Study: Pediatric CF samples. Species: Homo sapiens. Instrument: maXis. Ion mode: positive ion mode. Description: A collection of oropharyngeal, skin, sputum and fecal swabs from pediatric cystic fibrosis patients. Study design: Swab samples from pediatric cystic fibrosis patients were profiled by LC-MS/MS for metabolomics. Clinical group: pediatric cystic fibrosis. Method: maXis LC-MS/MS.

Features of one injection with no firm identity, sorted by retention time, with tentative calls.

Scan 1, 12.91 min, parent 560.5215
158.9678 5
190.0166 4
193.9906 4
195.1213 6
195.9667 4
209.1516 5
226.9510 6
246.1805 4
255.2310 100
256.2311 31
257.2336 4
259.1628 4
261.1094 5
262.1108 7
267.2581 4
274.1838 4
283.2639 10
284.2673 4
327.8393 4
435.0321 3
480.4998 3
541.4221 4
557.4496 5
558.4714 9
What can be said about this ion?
Ion C33H70NO5+, likely [M+NH4]+ of C33H66O5; structure open. A better scan would help confirm this. Estimated probability 0.85.
Peak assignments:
  195.1213 C8H19O5+
  255.2310 C16H31O2+

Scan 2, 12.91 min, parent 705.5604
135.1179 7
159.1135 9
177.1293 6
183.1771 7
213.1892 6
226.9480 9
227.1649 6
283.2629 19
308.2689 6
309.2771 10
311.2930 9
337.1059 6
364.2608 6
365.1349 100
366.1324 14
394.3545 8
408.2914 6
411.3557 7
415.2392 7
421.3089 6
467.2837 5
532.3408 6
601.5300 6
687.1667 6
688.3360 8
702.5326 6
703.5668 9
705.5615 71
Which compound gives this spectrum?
Ion formula probably C41H78NaO7+. Another ion of the same compound would help confirm this.

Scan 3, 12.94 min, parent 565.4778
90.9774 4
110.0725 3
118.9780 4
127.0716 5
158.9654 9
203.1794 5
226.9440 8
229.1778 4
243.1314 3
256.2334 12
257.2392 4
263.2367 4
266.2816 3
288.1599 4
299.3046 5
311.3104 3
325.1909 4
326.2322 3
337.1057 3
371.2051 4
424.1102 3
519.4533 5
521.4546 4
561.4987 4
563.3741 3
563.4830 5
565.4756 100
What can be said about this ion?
Ion formula probably C33H66NaO5+. Another ion of the same compound would help confirm this.

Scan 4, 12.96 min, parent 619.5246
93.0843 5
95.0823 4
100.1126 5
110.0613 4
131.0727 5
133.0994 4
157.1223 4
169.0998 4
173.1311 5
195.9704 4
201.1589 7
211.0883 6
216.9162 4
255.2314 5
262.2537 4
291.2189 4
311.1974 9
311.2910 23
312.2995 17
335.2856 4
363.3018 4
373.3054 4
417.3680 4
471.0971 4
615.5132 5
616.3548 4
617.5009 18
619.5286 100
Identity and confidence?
Ion formula probably C39H71O5+. A better scan would help confirm this.

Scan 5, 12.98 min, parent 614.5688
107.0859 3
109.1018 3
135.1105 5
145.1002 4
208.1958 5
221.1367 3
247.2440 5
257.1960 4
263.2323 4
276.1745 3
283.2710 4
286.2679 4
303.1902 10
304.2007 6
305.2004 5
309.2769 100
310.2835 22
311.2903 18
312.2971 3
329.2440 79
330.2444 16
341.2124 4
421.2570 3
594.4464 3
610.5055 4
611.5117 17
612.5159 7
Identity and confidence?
Ion formula probably C37H76NO5+. A better scan would help confirm this. Some main peaks are unassigned, so the spectrum may be mixed.

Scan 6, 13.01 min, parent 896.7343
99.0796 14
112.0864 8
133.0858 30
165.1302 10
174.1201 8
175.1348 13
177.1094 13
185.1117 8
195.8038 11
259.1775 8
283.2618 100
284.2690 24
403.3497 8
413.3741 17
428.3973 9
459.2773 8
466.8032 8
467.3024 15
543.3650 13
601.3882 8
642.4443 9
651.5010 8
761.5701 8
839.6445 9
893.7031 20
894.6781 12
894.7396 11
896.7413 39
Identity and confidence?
Low-mass fragments fit 133.0858 C6H13O3+, 112.0864 C5H10N3+. Often a marker: 133.0858 (polyethylene glycol unit); isomers are possible.

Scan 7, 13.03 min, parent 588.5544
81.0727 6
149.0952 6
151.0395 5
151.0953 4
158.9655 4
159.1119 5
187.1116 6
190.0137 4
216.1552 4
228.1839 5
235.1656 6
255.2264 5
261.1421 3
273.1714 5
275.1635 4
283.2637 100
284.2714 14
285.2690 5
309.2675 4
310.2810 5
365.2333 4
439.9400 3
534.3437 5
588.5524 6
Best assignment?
Ion C35H74NO5+, likely [M+NH4]+ of C35H70O5; structure open. Estimated probability 0.83.
Peak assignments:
  149.0952 C10H13O+
  151.0953 C6H15O4+
  283.2637 C18H35O2+
  588.5524 C35H74NO5+ (precursor)
Structure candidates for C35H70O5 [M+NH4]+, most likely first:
  52% 2-[2-(2-tridecoxyethoxy)ethoxy]ethyl hexadecanoate, CCCCCCCCCCCCCCCC(=O)OCCOCCOCCOCCCCCCCCCCCCC
  48% something else

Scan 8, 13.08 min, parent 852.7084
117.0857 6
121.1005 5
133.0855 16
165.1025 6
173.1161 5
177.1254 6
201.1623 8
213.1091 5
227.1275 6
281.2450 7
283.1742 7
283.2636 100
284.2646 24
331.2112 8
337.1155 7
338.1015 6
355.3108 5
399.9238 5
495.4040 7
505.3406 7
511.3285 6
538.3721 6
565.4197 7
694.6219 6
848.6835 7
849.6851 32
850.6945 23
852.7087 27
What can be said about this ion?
Ion formula probably C54H94NO6+.
Peak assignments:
  121.1005 C9H13+
  173.1161 C9H17O3+
  201.1623 C15H21+
  227.1275 C12H19O4+
  283.2636 C18H35O2+
  331.2112 C17H31O6+
  495.4040 C30H55O5+
  852.7087 C54H94NO6+ (precursor)

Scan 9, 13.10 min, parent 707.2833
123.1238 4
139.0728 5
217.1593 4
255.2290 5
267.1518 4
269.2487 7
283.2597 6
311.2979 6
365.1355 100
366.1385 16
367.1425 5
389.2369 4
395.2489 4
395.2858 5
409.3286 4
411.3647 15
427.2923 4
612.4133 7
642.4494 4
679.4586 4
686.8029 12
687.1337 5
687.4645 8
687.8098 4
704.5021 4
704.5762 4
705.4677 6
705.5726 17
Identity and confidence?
Ion formula probably C40H44NaO10+. A better scan would help confirm this. Estimated probability 0.78.
Peak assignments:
  139.0728 C6H12NaO2+

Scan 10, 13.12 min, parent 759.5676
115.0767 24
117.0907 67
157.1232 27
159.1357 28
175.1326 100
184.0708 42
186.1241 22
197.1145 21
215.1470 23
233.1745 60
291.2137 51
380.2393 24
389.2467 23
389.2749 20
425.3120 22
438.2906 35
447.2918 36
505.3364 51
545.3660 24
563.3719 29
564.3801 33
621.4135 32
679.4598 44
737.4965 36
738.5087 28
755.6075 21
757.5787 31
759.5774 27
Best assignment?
Ion formula probably C42H81NO8P+. What was isolated is the M+1 isotope of that ion.

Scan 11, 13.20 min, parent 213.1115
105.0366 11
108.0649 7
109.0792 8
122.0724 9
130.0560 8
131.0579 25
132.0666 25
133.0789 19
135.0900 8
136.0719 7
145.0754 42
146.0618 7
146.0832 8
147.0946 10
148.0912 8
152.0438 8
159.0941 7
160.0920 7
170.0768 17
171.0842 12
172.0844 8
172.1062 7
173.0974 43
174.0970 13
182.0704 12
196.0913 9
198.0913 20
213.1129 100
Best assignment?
Ion formula probably C12H13N4+. A better scan would help confirm this.

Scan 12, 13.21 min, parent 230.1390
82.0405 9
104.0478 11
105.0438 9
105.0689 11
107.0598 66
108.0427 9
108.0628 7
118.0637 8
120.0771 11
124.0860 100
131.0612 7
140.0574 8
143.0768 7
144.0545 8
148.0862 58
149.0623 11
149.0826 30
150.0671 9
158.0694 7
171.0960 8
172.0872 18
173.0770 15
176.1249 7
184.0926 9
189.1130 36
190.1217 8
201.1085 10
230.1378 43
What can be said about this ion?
Ion formula C12H16N5+; adduct and structure open. A better scan would help confirm this. Estimated probability 0.98.
Peak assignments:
  82.0405 C3H4N3+ loss of C9H12N2
  105.0438 C6H5N2+ loss of C6H11N3
  105.0689 C8H9+ loss of C4H7N5
  107.0598 C6H7N2+ loss of C6H9N3
  124.0860 C6H10N3+ loss of C6H6N2
  144.0545 C8H6N3+ loss of C4H10N2
  148.0862 C8H10N3+ loss of C4H6N2
  149.0826 C7H9N4+ loss of C5H7N
  172.0872 C10H10N3+ loss of C2H6N2
  189.1130 C10H13N4+ loss of C2H3N
  230.1378 C12H16N5+ (precursor)

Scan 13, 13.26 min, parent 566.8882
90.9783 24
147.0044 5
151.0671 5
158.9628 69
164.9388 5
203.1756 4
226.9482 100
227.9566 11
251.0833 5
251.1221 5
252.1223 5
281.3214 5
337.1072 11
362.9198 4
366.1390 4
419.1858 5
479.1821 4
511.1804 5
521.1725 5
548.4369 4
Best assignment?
Likely inorganic or metal-containing ion. Estimated probability 0.80.

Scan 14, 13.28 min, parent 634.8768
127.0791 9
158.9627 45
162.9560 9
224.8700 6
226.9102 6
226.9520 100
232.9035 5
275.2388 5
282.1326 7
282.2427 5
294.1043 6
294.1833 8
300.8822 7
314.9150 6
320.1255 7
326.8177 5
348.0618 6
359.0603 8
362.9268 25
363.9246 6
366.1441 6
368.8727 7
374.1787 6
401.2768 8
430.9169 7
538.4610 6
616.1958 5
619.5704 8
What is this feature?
Likely inorganic or metal-containing ion. A better scan would help confirm this. Estimated probability 0.78.

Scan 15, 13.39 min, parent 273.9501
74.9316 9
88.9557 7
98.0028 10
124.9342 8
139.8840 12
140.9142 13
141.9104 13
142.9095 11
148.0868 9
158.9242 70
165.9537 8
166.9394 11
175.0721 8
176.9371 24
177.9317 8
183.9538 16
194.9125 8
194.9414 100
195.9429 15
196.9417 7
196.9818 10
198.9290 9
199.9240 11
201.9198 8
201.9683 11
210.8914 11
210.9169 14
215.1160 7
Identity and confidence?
Likely inorganic or metal-containing ion. Estimated probability 0.65.

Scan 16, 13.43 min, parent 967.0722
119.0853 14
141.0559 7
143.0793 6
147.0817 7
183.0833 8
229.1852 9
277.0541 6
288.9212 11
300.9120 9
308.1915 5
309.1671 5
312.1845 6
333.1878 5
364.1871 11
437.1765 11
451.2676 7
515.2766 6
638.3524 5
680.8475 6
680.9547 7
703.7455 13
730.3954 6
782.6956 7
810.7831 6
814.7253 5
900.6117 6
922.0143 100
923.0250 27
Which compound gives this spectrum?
Mass differences fit C2H7N to 922.0143. Low-mass fragments fit 119.0853 C9H11+.

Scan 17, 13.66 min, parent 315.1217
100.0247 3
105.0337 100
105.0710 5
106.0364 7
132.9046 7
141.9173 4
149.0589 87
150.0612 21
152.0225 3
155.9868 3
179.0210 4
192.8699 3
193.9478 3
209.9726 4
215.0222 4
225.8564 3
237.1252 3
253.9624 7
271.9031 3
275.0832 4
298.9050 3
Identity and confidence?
Likely Diethylene glycol dibenzoate, O=C(OCCOCCOC(=O)c1ccccc1)c1ccccc1 or a close isomer (C18H18O5, [M+H]+). Likely class: Benzene and substituted derivatives. Estimated probability 0.82.
Peak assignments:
  105.0337 C7H5O+
  149.0589 C9H9O2+ loss of C9H10O3
Structure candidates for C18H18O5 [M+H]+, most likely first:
  35% Diethylene glycol dibenzoate, O=C(OCCOCCOC(=O)c1ccccc1)c1ccccc1
  65% something else

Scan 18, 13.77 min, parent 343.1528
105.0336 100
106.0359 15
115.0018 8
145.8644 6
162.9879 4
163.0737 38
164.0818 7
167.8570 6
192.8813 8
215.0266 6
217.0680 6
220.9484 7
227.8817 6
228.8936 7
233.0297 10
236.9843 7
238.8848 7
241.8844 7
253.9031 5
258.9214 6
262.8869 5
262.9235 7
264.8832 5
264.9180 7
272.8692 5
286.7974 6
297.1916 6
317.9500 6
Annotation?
Tentatively Di(propylene glycol) dibenzoate, CC(COCC(C)OC(=O)c1ccccc1)OC(=O)c1ccccc1 or a related isomer (C20H22O5, [M+H]+). Estimated probability 0.57.
Peak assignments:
  105.0336 C7H5O+
  115.0018 C4H3O4+
Structure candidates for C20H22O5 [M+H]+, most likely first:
  43% Di(propylene glycol) dibenzoate, CC(COCC(C)OC(=O)c1ccccc1)OC(=O)c1ccccc1
  6% 2-(2-benzoyloxypropoxy)propyl benzoate, CC(COC(=O)c1ccccc1)OCC(C)OC(=O)c1ccccc1
  51% something else

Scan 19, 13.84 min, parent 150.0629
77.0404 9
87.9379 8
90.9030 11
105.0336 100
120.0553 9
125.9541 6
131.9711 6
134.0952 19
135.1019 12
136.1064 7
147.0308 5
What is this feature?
Not annotated.
